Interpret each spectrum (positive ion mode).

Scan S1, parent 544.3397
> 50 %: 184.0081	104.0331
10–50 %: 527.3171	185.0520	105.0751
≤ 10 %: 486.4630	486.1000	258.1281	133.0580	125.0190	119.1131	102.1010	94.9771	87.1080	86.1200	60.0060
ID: Best ion formula, uncertain: C28H51NO7P+. A better scan would help confirm this. RT 932 s.

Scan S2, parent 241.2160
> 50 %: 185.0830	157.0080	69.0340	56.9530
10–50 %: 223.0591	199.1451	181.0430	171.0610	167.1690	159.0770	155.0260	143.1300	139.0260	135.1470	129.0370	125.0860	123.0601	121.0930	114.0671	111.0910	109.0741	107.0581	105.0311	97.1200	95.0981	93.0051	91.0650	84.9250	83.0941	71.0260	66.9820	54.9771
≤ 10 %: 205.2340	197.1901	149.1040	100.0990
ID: Best ion formula, uncertain: C15H29O2+. Some main peaks are unassigned, so the spectrum may be mixed. RT 932 s.

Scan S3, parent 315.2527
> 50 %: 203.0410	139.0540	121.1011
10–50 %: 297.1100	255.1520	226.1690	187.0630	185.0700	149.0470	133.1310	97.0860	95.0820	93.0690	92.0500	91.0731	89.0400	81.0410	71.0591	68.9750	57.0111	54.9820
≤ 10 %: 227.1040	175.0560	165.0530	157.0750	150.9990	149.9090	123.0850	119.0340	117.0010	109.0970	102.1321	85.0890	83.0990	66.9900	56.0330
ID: Ion formula C18H35O4+; adduct and structure open. Some main peaks are unassigned, so the spectrum may be mixed. RT 932 s.

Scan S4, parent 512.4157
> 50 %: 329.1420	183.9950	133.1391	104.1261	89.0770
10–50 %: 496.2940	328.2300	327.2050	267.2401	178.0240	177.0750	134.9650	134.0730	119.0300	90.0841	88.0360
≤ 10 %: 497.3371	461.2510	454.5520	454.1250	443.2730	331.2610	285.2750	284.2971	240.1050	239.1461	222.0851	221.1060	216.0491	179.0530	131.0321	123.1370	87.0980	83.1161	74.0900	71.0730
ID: Ion formula C26H58NO8+; adduct and structure open. A better scan would help confirm this. Some main peaks are unassigned, so the spectrum may be mixed. RT 932 s.

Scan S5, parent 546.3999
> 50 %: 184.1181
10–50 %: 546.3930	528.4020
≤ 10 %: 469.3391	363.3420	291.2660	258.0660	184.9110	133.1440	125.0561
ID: Best ion formula, uncertain: C29H56NO8+. A better scan would help confirm this. Some main peaks are unassigned, so the spectrum may be mixed. RT 933 s.

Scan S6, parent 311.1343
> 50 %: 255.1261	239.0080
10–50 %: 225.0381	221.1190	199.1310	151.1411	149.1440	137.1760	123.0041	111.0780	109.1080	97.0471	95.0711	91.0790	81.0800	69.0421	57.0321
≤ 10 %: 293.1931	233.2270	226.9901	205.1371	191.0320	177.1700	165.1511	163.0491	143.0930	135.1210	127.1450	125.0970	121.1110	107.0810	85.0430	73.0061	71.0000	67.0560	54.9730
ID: Reads as metal adduct ion. A better scan would help confirm this. Confidence 0.85. RT 932 s.

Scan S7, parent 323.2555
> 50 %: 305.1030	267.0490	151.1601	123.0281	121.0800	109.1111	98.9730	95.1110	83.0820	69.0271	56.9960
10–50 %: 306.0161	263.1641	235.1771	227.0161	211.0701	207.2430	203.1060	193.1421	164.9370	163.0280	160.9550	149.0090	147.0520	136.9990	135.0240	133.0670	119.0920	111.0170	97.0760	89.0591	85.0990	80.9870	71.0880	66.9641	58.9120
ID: No annotation. RT 932 s.

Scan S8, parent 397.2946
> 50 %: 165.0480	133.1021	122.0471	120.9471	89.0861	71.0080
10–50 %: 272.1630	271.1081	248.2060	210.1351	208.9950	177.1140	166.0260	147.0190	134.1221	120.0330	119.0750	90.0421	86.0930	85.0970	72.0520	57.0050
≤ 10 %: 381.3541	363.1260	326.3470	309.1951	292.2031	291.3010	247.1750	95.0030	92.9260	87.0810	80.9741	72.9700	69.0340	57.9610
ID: Ion formula C23H41O5+; adduct and structure open. A better scan would help confirm this. Some main peaks are unassigned, so the spectrum may be mixed. RT 932 s.

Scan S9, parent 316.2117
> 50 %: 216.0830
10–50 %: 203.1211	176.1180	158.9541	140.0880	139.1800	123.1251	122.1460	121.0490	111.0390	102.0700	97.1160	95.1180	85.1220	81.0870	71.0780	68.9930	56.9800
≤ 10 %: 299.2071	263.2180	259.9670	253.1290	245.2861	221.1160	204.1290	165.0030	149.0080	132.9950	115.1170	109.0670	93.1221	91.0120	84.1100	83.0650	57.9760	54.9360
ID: Best ion formula, uncertain: C16H30NO5+. A better scan would help confirm this. Some main peaks are unassigned, so the spectrum may be mixed. RT 932 s.

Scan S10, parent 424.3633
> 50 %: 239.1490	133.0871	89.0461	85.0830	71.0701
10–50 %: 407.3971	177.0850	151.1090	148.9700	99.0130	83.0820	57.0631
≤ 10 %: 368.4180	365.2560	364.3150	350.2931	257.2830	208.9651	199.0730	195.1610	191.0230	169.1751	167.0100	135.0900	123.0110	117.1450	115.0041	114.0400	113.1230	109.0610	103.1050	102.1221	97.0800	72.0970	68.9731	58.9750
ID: Best ion formula, uncertain: C22H50NO6+. RT 932 s.

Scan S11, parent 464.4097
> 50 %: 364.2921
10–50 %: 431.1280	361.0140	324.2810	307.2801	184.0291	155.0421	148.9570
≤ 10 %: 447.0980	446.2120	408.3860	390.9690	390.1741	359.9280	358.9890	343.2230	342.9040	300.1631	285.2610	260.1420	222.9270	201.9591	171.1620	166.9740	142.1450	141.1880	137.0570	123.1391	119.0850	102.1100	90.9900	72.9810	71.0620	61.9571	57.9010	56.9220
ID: Best ion formula, uncertain: C29H54NO3+. A better scan would help confirm this. Some main peaks are unassigned, so the spectrum may be mixed. RT 932 s.

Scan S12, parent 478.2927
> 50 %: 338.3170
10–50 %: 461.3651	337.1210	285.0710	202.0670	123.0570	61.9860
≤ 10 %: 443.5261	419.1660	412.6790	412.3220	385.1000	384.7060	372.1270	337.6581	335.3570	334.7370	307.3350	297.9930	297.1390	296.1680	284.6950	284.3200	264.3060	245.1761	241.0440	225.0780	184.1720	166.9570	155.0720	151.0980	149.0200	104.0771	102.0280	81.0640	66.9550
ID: Ion formula C23H45NO7P+; adduct and structure open. A better scan would help confirm this. Confidence 0.97. RT 932 s.
Annotated peaks: 307.3350: C22H43+ (loss of CH2NO7P)

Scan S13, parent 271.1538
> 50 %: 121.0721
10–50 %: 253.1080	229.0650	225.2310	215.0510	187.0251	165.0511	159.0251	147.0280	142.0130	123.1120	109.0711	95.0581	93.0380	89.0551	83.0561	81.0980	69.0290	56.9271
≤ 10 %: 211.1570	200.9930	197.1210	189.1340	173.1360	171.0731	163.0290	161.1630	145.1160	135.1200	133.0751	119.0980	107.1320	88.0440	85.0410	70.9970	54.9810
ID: No annotation. RT 933 s.

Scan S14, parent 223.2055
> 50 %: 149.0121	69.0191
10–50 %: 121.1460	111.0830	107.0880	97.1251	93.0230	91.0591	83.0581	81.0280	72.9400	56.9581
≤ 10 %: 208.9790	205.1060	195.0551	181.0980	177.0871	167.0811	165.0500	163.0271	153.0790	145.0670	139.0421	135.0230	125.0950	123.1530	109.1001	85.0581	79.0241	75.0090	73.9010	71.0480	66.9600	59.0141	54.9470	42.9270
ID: Ion formula C15H27O+; adduct and structure open. A better scan would help confirm this. Some main peaks are unassigned, so the spectrum may be mixed. RT 932 s.

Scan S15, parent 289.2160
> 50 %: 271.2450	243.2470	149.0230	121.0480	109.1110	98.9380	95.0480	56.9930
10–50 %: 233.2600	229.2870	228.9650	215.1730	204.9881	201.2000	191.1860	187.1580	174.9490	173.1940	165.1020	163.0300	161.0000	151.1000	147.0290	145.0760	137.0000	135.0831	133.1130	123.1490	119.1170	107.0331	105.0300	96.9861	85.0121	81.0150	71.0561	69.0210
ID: Best ion formula, uncertain: C19H29O2+. Some main peaks are unassigned, so the spectrum may be mixed. RT 932 s.

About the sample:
Species: Homo sapiens
Acquired on: Orbitrap Eclipse
Material: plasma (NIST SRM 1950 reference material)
Method: MS/MS in quadrupole linear ion trap
Title: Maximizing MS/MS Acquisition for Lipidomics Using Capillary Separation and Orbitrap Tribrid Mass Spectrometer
